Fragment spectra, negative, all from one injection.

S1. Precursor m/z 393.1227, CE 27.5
393.1223 839 precursor
177.0406 60 C6H9O6-
96.9602 999 HO4S-
95.9524 57
79.9574 51
Ion formula probably C16H25O9S-. (p = 0.51).

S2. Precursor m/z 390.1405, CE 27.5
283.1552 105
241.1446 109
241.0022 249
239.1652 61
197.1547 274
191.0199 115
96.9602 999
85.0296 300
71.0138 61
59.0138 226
Small ions: 85.0296 C4H5O2-, 71.0138 C3H3O2-, 59.0138 C2H3O2-. No confident formula. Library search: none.

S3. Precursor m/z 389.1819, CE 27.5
389.1812 999 precursor
256.9972 173
101.0245 101 C4H5O3-
96.9602 672
95.9524 181
89.0245 92 C3H5O3-
85.0296 213 C4H5O2-
79.9574 184
71.0139 159 C3H3O2-
59.0138 780 C2H3O2-
Ion formula probably C18H29O9-. (p = 0.61).

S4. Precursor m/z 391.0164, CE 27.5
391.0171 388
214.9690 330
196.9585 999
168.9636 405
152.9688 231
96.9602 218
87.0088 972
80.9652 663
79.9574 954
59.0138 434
Likely inorganic or metal-containing ion. (p = 0.80).

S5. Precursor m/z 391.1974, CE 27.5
191.0199 341 C6H7O7-
147.0301 88 C5H7O5-
129.0195 80 C5H5O4-
85.0296 999 C4H5O2-
59.0138 108 C2H3O2-
57.0345 126 C3H5O-
Ion formula probably C18H31O9-. (p = 0.51).

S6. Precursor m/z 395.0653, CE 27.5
395.0655 596 precursor
241.0022 298 C6H9O8S- (C8H10O3 lost)
138.9709 50 C2H3O5S-
96.9602 999 HO4S-
Ion C14H19O11S-, likely [M-H]- of C14H20O11S; structure open. Class: Organooxygen compounds. (p = 0.85).

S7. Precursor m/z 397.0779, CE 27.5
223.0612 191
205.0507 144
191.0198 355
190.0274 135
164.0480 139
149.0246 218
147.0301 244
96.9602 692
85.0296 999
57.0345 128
Small ions: 147.0301 C5H7O5-, 85.0296 C4H5O2-, 57.0345 C3H5O-. No confident formula. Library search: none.

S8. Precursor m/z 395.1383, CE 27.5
395.1381 999 precursor
256.9974 34 C6H9O9S- (C10H18 lost)
241.0020 57 C6H9O8S- (C10H18O lost)
151.9787 37
150.9708 58 C3H3O5S-
96.9602 666 HO4S-
95.9524 252
79.9574 155
Ion C16H27O9S-, likely [M-H]- of C16H28O9S; structure open. (p = 0.86).

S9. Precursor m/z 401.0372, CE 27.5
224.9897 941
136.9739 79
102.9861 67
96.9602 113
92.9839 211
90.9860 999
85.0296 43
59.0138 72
Small ions: 59.0138 C2H3O2-. Tentative formulas, best first: C17H13N4O4S2- (97% of fragment height). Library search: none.

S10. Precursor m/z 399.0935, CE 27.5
223.0461 221 C7H11O8- (C10H8O3 lost)
205.0354 266 C7H9O7- (C10H10O4 lost)
193.0507 175 C10H9O4-
134.0376 197 C8H6O2-•
129.0196 451 C5H5O4-
111.0090 314 C5H3O3-
85.0296 999 C4H5O2-
83.0139 100 C4H3O2-
71.0138 56 C3H3O2-
57.0345 199 C3H5O-
[M-H]- of C17H20O11; a weak lead is COc1cc(C=CC(=O)OC(C(=O)O)C(O)C(OC)C(O)C(=O)O)ccc1O or something close to it. (p = 0.52).
Ranked candidates for C17H20O11 [M-H]-: 0.23 COc1cc(C=CC(=O)OC(C(=O)O)C(O)C(OC)C(O)C(=O)O)ccc1O | 0.77 not listed

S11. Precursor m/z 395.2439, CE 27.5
278.2202 110
277.2171 999 C18H29O2- (C4H6O4 lost)
Ion formula probably C22H35O6-. (p = 0.78).

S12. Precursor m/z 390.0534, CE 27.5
390.0531 748 precursor
241.0022 98 C9H6ClN2O4- (C5H11NO2S lost)
147.9823 114
126.9958 999 C6H4ClO-
96.9602 376 HO4S-
95.9524 100
68.0254 861
59.0138 118 C2H3O2-
Tentatively CC(C)(CO)C(OS(=O)(=O)O)C(Oc1ccc(Cl)cc1)n1cncn1 (C14H18ClN3O6S, [M-H]-). (p = 0.67).
Ranked candidates for C14H18ClN3O6S [M-H]-: 0.67 CC(C)(CO)C(OS(=O)(=O)O)C(Oc1ccc(Cl)cc1)n1cncn1 | 0.33 not listed

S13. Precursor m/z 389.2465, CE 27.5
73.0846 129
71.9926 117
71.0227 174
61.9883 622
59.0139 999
Small ions: 59.0139 C2H3O2-. Tentative formulas, best first: C19H37N2O4S- (62% of fragment height). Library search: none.

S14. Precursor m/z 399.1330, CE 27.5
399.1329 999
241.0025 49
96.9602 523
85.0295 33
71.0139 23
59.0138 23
Small ions: 85.0295 C4H5O2-. Tentative formulas, best first: C15H27O10S- (95% of fragment height). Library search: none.

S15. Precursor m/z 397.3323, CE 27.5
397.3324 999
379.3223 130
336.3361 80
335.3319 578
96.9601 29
Precursor loses H2O to 379.3223. Tentative formulas, best first: C24H45O4- (48% of fragment height). Top candidate: [M-H]- of C24H46O4. Under C24H45O4-: main product ions: 379.3223 C24H43O3-, 335.3319 C23H43O-. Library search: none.

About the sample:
Study organism: Pithecellobium dulce
Instrument: Q Exactive
Dataset: Reference metabolome of Pithecellobium dulce, several tissues, redundant spectra removed
